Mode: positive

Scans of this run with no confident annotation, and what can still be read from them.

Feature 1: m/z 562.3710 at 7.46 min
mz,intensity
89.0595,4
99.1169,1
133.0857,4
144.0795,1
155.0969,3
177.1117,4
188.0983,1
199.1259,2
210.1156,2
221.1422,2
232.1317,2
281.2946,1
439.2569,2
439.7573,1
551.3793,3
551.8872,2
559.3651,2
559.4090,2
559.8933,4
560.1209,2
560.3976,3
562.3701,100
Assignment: Low-mass fragments fit 133.0857 C6H13O3+, 99.1169 C7H15+, 89.0595 C4H9O2+.

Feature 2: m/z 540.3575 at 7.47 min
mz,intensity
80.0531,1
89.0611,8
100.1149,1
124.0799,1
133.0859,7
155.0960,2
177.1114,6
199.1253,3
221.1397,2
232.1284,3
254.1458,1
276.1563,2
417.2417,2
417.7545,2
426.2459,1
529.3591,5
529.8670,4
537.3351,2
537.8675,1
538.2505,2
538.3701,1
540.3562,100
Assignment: Low-mass fragments fit 133.0859 C6H13O3+.

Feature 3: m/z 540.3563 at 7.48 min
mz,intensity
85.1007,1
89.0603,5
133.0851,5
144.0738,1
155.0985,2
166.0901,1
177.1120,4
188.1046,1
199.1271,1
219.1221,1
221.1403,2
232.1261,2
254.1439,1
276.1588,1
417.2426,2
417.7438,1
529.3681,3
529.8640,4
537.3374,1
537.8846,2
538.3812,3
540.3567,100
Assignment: Low-mass fragments fit 89.0603 C4H9O2+, 85.1007 C6H13+.

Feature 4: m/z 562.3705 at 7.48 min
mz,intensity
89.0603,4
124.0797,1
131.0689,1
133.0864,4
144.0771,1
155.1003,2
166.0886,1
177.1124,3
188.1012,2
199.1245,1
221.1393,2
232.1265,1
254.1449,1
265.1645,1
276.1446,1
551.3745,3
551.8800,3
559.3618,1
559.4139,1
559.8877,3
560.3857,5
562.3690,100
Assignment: Low-mass fragments fit 133.0864 C6H13O3+, 89.0603 C4H9O2+.

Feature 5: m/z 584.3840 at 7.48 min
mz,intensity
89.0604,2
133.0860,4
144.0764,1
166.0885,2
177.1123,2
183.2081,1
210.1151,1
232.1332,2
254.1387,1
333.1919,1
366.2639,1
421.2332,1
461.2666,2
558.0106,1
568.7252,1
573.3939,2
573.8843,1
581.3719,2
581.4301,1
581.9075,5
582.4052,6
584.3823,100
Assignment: Low-mass fragments fit 144.0764 C5H10N3O2+, 133.0860 C6H13O3+.

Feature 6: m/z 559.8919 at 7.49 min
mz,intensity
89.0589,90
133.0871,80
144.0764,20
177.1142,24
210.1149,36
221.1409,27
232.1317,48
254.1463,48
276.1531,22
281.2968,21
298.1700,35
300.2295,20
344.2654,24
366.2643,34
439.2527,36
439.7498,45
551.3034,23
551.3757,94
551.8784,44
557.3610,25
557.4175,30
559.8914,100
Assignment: Low-mass fragments fit 144.0764 C5H10N3O2+, 89.0589 C4H9O2+.

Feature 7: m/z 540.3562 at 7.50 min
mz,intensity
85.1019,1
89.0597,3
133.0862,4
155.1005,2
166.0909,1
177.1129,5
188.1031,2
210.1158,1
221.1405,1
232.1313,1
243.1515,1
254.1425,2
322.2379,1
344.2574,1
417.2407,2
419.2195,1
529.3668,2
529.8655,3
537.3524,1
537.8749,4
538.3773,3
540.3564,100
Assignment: Low-mass fragments fit 133.0862 C6H13O3+, 89.0597 C4H9O2+.

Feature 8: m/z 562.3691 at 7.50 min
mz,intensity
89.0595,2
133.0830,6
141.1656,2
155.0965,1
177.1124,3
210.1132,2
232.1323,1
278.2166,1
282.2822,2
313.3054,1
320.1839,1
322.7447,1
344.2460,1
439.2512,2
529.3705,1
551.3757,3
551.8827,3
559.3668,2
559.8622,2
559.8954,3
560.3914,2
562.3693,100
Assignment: Low-mass fragments fit 89.0595 C4H9O2+.

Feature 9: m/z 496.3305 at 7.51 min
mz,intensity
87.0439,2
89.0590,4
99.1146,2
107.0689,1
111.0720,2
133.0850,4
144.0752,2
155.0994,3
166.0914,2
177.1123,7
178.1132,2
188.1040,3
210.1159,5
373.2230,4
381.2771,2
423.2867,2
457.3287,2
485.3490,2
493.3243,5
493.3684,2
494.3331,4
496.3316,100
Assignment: Low-mass fragments fit 89.0590 C4H9O2+, 87.0439 C4H7O2+.

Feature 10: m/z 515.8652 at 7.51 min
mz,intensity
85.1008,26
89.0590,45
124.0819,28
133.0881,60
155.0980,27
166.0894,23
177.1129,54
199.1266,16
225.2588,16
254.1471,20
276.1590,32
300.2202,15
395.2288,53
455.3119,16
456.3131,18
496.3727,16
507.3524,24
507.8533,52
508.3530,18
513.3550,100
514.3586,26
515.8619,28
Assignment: Low-mass fragments fit 89.0590 C4H9O2+, 85.1008 C6H13+.

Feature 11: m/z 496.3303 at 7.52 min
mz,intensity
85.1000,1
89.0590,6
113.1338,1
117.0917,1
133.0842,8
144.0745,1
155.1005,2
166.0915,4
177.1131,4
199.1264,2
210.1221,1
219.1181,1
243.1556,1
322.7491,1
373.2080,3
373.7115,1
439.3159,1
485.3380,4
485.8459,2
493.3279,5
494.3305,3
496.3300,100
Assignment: Low-mass fragments fit 89.0590 C4H9O2+.

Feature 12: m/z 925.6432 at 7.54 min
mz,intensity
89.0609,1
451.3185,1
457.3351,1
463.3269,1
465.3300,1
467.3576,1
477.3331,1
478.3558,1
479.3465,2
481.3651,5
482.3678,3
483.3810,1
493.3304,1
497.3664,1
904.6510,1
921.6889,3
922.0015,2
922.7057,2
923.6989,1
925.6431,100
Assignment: C46H94NaO16+; most likely C46H94O16 as [M+Na]+. No structure assigned. This ion alone may not settle the call.
Peak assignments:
- m/z 463.3269 C24H47O8+
- m/z 467.3576 C24H51O8+
- m/z 493.3304 C32H45O4+
- m/z 497.3664 C25H53O9+
- m/z 925.6431 precursor

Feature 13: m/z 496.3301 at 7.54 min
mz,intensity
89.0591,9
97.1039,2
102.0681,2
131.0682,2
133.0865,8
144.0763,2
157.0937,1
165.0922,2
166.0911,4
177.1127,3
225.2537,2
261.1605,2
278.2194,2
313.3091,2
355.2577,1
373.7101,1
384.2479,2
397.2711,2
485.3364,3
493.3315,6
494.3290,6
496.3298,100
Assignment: Low-mass fragments fit 144.0763 C5H10N3O2+, 89.0591 C4H9O2+.

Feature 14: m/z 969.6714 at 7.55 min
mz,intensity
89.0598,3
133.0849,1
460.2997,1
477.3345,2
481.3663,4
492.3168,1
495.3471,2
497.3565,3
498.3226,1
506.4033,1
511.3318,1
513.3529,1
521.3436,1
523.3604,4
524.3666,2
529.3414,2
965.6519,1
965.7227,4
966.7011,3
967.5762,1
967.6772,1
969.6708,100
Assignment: Low-mass fragments fit 89.0598 C4H9O2+.

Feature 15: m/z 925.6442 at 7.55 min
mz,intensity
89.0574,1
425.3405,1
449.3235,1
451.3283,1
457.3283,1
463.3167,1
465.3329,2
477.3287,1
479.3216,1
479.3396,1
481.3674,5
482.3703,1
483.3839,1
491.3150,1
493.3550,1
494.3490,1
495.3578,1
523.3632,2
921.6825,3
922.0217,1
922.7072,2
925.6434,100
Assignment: C46H94NaO16+; most likely C46H94O16 as [M+Na]+. No structure assigned. This ion alone may not settle the call.
Peak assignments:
- m/z 425.3405 C29H45O2+
- m/z 479.3216 C24H47O9+
- m/z 481.3674 C32H49O3+
- m/z 483.3839 C32H51O3+
- m/z 491.3150 C32H43O4+
- m/z 925.6434 precursor

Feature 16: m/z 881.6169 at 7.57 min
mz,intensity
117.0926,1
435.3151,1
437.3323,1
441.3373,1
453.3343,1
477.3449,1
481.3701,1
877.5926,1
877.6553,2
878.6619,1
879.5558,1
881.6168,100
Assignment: Best ion formula, uncertain: C44H90NaO15+. This ion alone may not settle the call.

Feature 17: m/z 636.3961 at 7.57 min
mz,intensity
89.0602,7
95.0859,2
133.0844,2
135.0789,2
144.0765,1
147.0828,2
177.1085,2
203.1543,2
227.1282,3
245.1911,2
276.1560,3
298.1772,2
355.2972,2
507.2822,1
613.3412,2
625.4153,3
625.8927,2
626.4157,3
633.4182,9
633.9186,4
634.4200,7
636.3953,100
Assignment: Low-mass fragments fit 144.0765 C5H10N3O2+, 95.0859 C7H11+, 89.0602 C4H9O2+.

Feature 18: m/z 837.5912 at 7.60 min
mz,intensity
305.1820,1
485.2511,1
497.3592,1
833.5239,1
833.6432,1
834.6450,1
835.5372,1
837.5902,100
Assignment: Best ion formula, uncertain: C42H86NaO14+. This ion alone may not settle the call.

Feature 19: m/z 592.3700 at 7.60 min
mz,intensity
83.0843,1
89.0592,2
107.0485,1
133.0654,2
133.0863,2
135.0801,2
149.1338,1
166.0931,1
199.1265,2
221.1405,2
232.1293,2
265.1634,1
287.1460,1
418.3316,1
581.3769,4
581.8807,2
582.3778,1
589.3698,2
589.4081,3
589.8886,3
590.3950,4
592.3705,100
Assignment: Low-mass fragments fit 135.0801 C9H11O+, 133.0863 C6H13O3+, 89.0592 C4H9O2+.

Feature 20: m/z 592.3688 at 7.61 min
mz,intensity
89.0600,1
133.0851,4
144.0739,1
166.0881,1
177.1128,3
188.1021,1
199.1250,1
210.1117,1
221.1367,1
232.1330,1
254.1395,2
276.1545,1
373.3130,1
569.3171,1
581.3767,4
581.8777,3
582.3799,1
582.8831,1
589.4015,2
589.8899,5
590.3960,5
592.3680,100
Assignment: Best ion formula, uncertain: C29H54NO11+. The call may need more than this one scan.

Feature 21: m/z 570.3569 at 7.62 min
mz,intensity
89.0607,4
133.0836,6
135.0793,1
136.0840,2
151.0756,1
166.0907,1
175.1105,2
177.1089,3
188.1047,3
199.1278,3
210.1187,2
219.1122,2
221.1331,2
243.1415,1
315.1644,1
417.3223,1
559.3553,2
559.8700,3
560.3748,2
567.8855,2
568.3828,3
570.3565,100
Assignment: Low-mass fragments fit 151.0756 C9H11O2+.

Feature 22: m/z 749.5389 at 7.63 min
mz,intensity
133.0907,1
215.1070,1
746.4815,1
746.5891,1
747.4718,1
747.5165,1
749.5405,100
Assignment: Best ion formula, uncertain: C38H78NaO12+. This ion alone may not settle the call.
